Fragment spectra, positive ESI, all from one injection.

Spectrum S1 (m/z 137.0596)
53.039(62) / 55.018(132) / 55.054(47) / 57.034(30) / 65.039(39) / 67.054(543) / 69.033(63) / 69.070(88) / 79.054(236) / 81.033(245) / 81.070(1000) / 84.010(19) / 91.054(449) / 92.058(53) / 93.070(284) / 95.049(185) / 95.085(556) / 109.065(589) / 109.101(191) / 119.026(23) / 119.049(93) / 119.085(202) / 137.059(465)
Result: Ion C8H9O2+, likely [M+H]+ of C8H8O2; structure open. (p = 0.79). Eluted at 1.3 min.
Chance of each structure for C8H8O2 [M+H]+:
- Phenylacetic acid, O=C(O)Cc1ccccc1 0.10
- 4-Hydroxyphenylacetaldehyde, O=CCc1ccc(O)cc1 0.04
- other 0.86
Peak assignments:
- m/z 137.059 precursor
- m/z 119.049 C8H7O+
- m/z 109.065 C7H9O+
- m/z 95.049 C6H7O+
- m/z 93.070 C7H9+
- m/z 91.054 C7H7+
- m/z 81.070 C6H9+
- m/z 81.033 C5H5O+
- m/z 79.054 C6H7+
- m/z 69.033 C4H5O+
- m/z 67.054 C5H7+
- m/z 55.054 C4H7+
- m/z 55.018 C3H3O+
- m/z 53.039 C4H5+

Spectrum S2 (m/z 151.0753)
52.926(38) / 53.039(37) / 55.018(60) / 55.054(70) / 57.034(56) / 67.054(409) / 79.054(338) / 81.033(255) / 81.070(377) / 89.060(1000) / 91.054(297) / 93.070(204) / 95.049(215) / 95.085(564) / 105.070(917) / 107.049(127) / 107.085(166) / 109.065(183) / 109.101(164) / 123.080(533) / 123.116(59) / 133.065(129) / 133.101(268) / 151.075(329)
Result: The ion is C9H11O2+. (p = 1.00). Eluted at 2.6 min.
Peak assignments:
- m/z 151.075 precursor
- m/z 133.065 C9H9O+
- m/z 123.080 C8H11O+
- m/z 109.065 C7H9O+
- m/z 107.085 C8H11+
- m/z 107.049 C7H7O+
- m/z 105.070 C8H9+
- m/z 95.085 C7H11+
- m/z 95.049 C6H7O+
- m/z 93.070 C7H9+
- m/z 91.054 C7H7+
- m/z 81.070 C6H9+
- m/z 81.033 C5H5O+
- m/z 79.054 C6H7+
- m/z 67.054 C5H7+
- m/z 57.034 C3H5O+
- m/z 55.054 C4H7+
- m/z 55.018 C3H3O+

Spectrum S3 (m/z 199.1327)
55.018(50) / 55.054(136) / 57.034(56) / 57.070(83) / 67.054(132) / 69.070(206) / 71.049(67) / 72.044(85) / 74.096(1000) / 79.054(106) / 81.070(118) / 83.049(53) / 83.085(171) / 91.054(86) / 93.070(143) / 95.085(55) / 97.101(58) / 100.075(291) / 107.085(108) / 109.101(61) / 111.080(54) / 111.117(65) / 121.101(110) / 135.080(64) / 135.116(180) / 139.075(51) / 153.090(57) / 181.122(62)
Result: The ion is C11H19O3+. (p = 0.99). Eluted at 3.1 min.
Peak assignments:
- m/z 181.122 C11H17O2+
- m/z 153.090 C9H13O2+
- m/z 139.075 C8H11O2+
- m/z 135.116 C10H15+
- m/z 135.080 C9H11O+
- m/z 121.101 C9H13+
- m/z 111.117 C8H15+
- m/z 111.080 C7H11O+
- m/z 109.101 C8H13+
- m/z 107.085 C8H11+
- m/z 97.101 C7H13+
- m/z 95.085 C7H11+
- m/z 93.070 C7H9+
- m/z 91.054 C7H7+
- m/z 83.085 C6H11+
- m/z 83.049 C5H7O+
- m/z 81.070 C6H9+
- m/z 79.054 C6H7+
- m/z 71.049 C4H7O+
- m/z 69.070 C5H9+
- m/z 67.054 C5H7+
- m/z 57.070 C4H9+
- m/z 57.034 C3H5O+
- m/z 55.054 C4H7+
- m/z 55.018 C3H3O+

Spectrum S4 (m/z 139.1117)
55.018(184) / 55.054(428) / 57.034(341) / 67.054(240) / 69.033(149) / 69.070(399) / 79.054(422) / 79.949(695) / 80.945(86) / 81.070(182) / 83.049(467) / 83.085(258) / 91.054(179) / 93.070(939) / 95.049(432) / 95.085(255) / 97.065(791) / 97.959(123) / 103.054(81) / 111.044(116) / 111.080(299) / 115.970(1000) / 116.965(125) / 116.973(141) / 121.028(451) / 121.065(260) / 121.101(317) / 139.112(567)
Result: The ion is C9H15O+. (p = 1.00). Eluted at 3.1 min.
Peak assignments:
- m/z 139.112 precursor
- m/z 121.101 C9H13+
- m/z 111.080 C7H11O+
- m/z 97.065 C6H9O+
- m/z 95.085 C7H11+
- m/z 95.049 C6H7O+
- m/z 93.070 C7H9+
- m/z 91.054 C7H7+
- m/z 83.085 C6H11+
- m/z 83.049 C5H7O+
- m/z 81.070 C6H9+
- m/z 79.054 C6H7+
- m/z 69.070 C5H9+
- m/z 69.033 C4H5O+
- m/z 67.054 C5H7+
- m/z 57.034 C3H5O+
- m/z 55.054 C4H7+
- m/z 55.018 C3H3O+

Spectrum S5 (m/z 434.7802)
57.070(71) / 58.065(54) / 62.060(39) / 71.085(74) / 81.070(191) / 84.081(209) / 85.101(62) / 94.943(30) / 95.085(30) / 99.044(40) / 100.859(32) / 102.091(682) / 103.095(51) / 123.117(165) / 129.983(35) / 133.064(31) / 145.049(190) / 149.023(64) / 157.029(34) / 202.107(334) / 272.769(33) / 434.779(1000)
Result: By mass alone: 123.117 C9H15+, 102.091 C5H12NO+, 99.044 C5H7O2+, 85.101 C6H13+, 84.081 C5H10N+, 81.070 C6H9+, 71.085 C5H11+, 62.060 C2H8NO+, 58.065 C3H8N+, 57.070 C4H9+. Possible markers: 84.081 (lysine or pipecolate immonium). No formula scored well. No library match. Eluted at 3.6 min.

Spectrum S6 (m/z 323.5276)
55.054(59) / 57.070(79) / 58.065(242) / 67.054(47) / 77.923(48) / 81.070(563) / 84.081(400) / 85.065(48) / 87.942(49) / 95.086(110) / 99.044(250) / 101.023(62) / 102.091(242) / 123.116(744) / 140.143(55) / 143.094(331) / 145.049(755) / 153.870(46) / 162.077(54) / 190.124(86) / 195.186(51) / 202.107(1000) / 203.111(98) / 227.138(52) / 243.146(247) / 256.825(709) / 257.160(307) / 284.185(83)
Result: By mass alone: 123.116 C9H15+, 102.091 C5H12NO+, 101.023 C4H5O3+, 99.044 C5H7O2+, 95.086 C7H11+, 84.081 C5H10N+, 81.070 C6H9+, 58.065 C3H8N+, 57.070 C4H9+, 55.054 C4H7+. Possible markers: 84.081 (lysine or pipecolate immonium). No formula scored well. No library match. Eluted at 3.7 min.

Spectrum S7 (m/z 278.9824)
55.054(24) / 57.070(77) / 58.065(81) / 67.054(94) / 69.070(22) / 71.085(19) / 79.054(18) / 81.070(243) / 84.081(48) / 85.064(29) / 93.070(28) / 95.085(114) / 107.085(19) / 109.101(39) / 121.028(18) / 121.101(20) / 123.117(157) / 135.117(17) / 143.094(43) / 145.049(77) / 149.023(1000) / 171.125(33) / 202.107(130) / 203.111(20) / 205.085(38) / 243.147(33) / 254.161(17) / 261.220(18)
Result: By mass alone: 67.054 C5H7+, 58.065 C3H8N+, 57.070 C4H9+. No formula scored well. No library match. Eluted at 3.8 min.

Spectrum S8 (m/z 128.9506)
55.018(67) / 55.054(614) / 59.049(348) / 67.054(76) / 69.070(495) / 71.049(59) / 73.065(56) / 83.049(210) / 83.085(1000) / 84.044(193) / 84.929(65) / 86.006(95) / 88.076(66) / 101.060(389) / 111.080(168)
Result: No formula scored well. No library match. Eluted at 4.5 min.

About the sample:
Acquired on: Q Exactive
Sample metadata: run type: blank
Study: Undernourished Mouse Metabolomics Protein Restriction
